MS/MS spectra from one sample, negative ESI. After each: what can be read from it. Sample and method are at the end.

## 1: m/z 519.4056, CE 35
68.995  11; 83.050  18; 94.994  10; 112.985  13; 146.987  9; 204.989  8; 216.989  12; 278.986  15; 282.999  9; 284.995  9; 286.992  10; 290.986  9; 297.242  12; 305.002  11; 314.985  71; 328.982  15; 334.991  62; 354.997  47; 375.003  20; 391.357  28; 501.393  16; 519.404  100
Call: Ion formula probably C32H55O5-. Some main peaks are unassigned, so the spectrum may be mixed. The spectrum may be mixed. Retention 11.7 min.

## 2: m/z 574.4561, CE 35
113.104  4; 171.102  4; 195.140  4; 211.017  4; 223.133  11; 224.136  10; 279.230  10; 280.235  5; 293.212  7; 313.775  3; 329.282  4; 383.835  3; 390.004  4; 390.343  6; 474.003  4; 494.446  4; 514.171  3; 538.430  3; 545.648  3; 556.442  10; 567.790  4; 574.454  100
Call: Ion formula probably C36H61O5-. What was isolated is the M+1 isotope of that ion. Retention 11.8 min.

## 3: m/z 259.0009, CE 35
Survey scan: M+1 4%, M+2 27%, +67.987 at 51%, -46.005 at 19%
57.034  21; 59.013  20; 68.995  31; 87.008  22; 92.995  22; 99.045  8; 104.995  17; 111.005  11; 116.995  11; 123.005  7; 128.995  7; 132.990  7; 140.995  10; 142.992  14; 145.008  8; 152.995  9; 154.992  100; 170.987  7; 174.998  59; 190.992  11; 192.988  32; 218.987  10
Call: No annotation. Retention 12.2 min.

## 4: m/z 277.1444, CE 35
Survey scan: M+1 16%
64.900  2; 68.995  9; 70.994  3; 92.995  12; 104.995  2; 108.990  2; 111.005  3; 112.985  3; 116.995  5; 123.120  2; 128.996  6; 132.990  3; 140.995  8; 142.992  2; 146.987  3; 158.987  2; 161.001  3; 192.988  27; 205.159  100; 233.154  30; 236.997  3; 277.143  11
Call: Formula candidates: C16H21O4- 0.48. Neutral losses: CO2 to 233.154. Retention 12.3 min.

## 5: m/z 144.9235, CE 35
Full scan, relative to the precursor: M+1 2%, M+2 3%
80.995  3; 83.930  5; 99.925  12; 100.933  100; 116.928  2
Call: Likely inorganic or metal-containing ion. Retention 12.4 min.

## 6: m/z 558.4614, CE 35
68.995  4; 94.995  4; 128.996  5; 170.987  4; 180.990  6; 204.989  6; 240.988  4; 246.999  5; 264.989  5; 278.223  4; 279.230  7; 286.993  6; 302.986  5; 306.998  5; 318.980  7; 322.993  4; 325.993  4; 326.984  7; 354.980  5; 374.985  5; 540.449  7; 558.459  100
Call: The ion is C36H61O4-. What was isolated is the M+1 isotope of that ion. The spectrum may be mixed. Retention 12.6 min.

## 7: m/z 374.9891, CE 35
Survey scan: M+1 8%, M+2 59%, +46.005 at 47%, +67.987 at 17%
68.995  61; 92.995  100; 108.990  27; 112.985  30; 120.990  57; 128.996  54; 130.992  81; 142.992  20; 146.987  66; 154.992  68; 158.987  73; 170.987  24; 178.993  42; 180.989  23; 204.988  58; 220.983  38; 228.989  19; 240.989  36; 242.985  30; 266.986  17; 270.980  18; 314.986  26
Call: Unassigned. Retention 12.6 min.

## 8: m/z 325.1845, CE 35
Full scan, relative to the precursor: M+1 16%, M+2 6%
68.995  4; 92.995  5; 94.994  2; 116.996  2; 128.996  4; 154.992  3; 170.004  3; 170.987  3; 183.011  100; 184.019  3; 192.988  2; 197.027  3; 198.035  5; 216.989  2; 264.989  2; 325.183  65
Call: C18H29O3S-; most likely C18H30O3S as [M-H]-. No structure assigned. This scan alone may not settle the call. Retention 12.7 min.
Annotated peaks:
183.011 C8H7O3S-
325.183 C18H29O3S- (precursor)

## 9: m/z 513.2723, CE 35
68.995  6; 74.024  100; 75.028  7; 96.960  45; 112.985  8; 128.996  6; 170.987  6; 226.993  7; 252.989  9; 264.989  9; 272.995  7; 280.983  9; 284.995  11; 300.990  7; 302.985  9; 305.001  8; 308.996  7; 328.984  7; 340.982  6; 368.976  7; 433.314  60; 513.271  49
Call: [M-H]- of C26H43NO7S, probably Sulfoglycolithocholic acid, CC(CCC(=O)NCC(=O)O)C1CCC2C3CCC4CC(OS(=O)(=O)O)CCC4(C)C3CCC12C. Class: Steroids and steroid derivatives. What was isolated is the M+1 isotope of that ion. The spectrum may be mixed. Retention 12.7 min.

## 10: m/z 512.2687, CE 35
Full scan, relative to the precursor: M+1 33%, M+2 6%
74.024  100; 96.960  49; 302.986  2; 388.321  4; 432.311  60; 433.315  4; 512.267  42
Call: [M-H]- of C26H43NO7S, probably Sulfoglycolithocholic acid, CC(CCC(=O)NCC(=O)O)C1CCC2C3CCC4CC(OS(=O)(=O)O)CCC4(C)C3CCC12C. Retention 12.7 min.
Annotated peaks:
74.024 C2H4NO2- glycinate
96.960 HO4S- hydrogen sulfate
388.321 C25H42NO2-
512.267 C26H42NO7S- (precursor)
Chance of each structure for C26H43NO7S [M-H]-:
0.76 Sulfoglycolithocholic acid, CC(CCC(=O)NCC(=O)O)C1CCC2C3CCC4CC(OS(=O)(=O)O)CCC4(C)C3CCC12C
0.24 not listed

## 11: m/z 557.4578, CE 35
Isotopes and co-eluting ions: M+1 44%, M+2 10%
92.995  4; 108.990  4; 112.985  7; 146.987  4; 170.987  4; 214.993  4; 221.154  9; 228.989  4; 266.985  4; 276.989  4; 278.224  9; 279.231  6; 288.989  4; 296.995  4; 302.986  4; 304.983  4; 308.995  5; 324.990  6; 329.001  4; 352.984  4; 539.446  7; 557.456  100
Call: Ion formula probably C36H61O4-. Retention 12.9 min.

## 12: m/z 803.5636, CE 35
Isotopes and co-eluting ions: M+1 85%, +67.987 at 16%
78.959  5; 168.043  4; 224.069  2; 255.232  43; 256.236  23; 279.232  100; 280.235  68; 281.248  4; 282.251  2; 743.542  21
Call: Tentatively the lipid PC 34:2 (C42H80NO8P, [M+HCOO]-). What was isolated is the M+1 isotope of that ion. Retention 12.9 min.

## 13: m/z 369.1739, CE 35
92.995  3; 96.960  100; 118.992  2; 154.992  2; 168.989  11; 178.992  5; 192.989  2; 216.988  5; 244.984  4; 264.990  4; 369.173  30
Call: [M-H]- of C19H30O5S; a weak lead is epiandrosterone sulfate, CC12CCC3C(CCC4CC(OS(=O)(=O)O)CCC43C)C1CCC2=O or something close to it. Class: Steroids and steroid derivatives. The spectrum may be mixed. Retention 12.9 min.
Annotated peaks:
96.960 HO4S-
369.173 C19H29O5S- (precursor)
Chance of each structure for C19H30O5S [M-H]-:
0.32 epiandrosterone sulfate, CC12CCC3C(CCC4CC(OS(=O)(=O)O)CCC43C)C1CCC2=O
0.07 4-androsten-3beta,17beta-diol 17-sulfate, CC12CCC(O)C=C1CCC1C2CCC2(C)C(OS(=O)(=O)O)CCC12
0.05 CC12CCCCC1=CCC1C2CCC2(C(O)OS(=O)(=O)O)CCCC12
0.56 not listed

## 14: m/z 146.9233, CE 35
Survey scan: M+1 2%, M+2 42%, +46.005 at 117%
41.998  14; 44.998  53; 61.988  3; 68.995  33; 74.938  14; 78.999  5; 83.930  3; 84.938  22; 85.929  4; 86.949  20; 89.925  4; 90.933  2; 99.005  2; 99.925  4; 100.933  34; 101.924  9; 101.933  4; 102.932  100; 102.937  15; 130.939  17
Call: Likely inorganic or metal-containing ion. Retention 13.0 min.

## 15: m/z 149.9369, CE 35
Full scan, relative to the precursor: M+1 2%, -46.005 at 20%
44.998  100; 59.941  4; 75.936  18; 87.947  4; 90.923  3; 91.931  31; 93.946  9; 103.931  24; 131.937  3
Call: Likely inorganic or metal-containing ion. Retention 13.0 min.

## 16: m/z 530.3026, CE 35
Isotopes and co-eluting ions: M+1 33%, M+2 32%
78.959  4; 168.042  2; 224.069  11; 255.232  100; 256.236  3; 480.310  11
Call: Likely the lipid LPC 16:0 (C24H50NO7P, [M+Cl]-). Retention 13.2 min.
Annotated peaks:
255.232 C16H31O2-

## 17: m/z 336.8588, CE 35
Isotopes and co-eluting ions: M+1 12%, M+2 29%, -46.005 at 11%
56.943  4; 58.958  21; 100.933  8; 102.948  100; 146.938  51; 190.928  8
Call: Likely inorganic or metal-containing ion. Retention 13.5 min.

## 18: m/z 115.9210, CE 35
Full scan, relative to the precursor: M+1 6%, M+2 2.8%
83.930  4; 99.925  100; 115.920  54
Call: Likely inorganic or metal-containing ion. This scan alone may not settle the call. Retention 13.8 min.

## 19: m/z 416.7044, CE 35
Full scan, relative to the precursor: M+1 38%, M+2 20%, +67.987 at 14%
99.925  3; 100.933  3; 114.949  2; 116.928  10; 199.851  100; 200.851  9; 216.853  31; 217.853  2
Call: Likely inorganic or metal-containing ion. Retention 13.9 min.

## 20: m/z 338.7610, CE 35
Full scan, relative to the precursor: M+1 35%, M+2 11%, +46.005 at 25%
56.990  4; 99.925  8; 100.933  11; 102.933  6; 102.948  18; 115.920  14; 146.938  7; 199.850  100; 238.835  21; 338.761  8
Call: Likely inorganic or metal-containing ion. Retention 13.9 min.

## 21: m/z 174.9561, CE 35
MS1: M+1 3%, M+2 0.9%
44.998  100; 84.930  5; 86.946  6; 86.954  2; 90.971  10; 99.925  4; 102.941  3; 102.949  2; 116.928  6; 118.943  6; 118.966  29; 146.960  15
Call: Likely inorganic or metal-containing ion. Retention 14.1 min.

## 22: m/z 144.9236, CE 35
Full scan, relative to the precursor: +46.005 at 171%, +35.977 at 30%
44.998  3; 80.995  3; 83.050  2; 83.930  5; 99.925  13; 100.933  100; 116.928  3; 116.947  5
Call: Likely inorganic or metal-containing ion. Retention 14.3 min.

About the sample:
Organism: Homo sapiens
Mass spectrometer: Thermo Orbitrap Fusion Lumos Tribrid
Study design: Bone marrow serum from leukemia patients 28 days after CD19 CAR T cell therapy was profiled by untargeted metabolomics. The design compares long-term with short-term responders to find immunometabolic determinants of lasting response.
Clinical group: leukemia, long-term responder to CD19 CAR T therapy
Treatment: CD19 CAR T cell therapy
Material: bone marrow serum
Time: day 28 after CAR T infusion
Method: reversed-phase negative
Data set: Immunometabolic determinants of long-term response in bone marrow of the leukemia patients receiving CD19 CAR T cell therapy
